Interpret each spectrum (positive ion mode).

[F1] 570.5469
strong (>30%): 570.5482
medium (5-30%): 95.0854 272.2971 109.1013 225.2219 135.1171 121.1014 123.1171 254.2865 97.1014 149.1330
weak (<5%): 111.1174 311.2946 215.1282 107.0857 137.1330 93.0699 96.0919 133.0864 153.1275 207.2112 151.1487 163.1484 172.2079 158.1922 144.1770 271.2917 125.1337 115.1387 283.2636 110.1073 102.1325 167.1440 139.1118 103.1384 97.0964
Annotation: Low-mass fragments fit 163.1484 C12H19+, 153.1275 C10H17O+, 151.1487 C11H19+, 149.1330 C11H17+, 137.1330 C10H17+, 135.1171 C10H15+, 133.0864 C6H13O3+, 123.1171 C9H15+, 121.1014 C9H13+, 111.1174 C8H15+, 109.1013 C8H13+, 107.0857 C8H11+, 97.1014 C7H13+, 95.0854 C7H11+, 93.0699 C7H9+. RT 19.9 min.

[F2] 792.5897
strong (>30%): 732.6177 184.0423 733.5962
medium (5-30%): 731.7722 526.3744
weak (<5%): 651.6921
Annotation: Ion formula probably C46H83NO7P+. This scan alone may not settle the call. RT 20.0 min.

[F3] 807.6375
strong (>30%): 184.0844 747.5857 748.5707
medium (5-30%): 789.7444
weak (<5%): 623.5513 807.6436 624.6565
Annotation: Ion formula probably C47H88N2O6P+. This scan alone may not settle the call. RT 20.0 min.

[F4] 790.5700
strong (>30%): 731.4997 [C41H73NaO7P+ (C3H9N lost)] 607.5074
medium (5-30%): 146.9821 [C2H5NaO4P+] 585.5250 790.5736 [precursor] 732.5037
weak (<5%): 608.5110 184.0737
Annotation: Ion C44H82NNaO7P+, likely [M+Na]+ of C44H82NO7P; structure open. Class: Glycerophospholipids. RT 20.0 min.

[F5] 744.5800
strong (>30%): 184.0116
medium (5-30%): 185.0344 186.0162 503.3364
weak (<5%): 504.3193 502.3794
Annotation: Ion formula probably C42H81NO7P+. The selected precursor is its M+2 isotope peak. RT 20.0 min.

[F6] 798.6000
strong (>30%): 184.0392 [C11H6NO2+]
medium (5-30%): 755.5746 185.0490 186.0629
weak (<5%): 657.6078 674.6630 673.6528
Annotation: Ion formula probably C45H85NO8P+. RT 20.1 min.

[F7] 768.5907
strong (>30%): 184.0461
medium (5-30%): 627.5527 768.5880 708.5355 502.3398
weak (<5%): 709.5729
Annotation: Ion formula probably C44H83NO7P+. This scan alone may not settle the call. RT 20.2 min.

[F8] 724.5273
strong (>30%): 364.2842 [C22H38NO3+]
medium (5-30%): 706.6413
weak (<5%): 364.9286 583.5770
Annotation: Ion formula probably C41H75NO7P+. This scan alone may not settle the call. RT 20.2 min.

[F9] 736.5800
strong (>30%): 184.0737 [C5H15NO4P+]
medium (5-30%): 185.0772 186.0779
weak (<5%): 125.0000
Annotation: A weak lead: PC O-32:0;O, C40H82NO8P, [M+H]+. RT 20.2 min.

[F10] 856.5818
strong (>30%): 673.5176 146.9821 [C2H5NaO4P+]
medium (5-30%): 651.5359 797.5114 [C45H75NaO8P+ (C3H9N lost)] 674.5225
weak (<5%): 513.2390 [C27H39NaO6P+] 856.5839 [precursor] 652.5409 798.5135 469.2703
Annotation: A weak lead: PC 40:6, C48H84NO8P, [M+Na]+. RT 20.2 min.

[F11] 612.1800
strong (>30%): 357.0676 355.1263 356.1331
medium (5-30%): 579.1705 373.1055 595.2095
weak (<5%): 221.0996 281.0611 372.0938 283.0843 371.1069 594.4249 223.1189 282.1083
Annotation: Likely siloxane background ion. This scan alone may not settle the call. RT 20.5 min.

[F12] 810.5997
strong (>30%): 184.1117 [C13H14N+]
medium (5-30%): 751.6185 750.6444
weak (<5%): 185.0207 627.6303 752.6325 626.6207
Annotation: Ion formula probably C46H85NO8P+. Class: Glycerophospholipids. RT 20.6 min.

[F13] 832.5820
strong (>30%): 649.5176 146.9820 [C2H5NaO4P+]
medium (5-30%): 773.5097 [C43H75NaO8P+ (C3H9N lost)] 627.5356 341.3057 [C21H41O3+] 650.5237
weak (<5%): 832.5840 [precursor] 489.2380 [C25H39NaO6P+]
Annotation: A weak lead: PC 38:4, C46H84NO8P, [M+Na]+. RT 20.7 min.

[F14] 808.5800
strong (>30%): 625.5169 146.9820 [C2H5NaO4P+] 749.5097 [C41H75NaO8P+ (C3H9N lost)] 603.5354 808.5843 [precursor]
Annotation: Ion formula probably C44H84NNaO8P+. RT 20.8 min.

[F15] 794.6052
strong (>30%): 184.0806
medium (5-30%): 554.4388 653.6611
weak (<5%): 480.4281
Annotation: Ion formula probably C46H85NO7P+. This scan alone may not settle the call. RT 21.0 min.

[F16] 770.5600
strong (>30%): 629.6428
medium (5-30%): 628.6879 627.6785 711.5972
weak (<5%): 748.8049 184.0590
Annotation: Ion formula probably C41H80NNaO8P+. The selected precursor is its M+2 isotope peak. RT 21.1 min.

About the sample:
Organism or sample type: Homo sapiens
MS platform: LTQ Velos ETD
Material: blood plasma
Clinical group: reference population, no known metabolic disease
Method: LC-MS/MS lipidomics positive mode
Project: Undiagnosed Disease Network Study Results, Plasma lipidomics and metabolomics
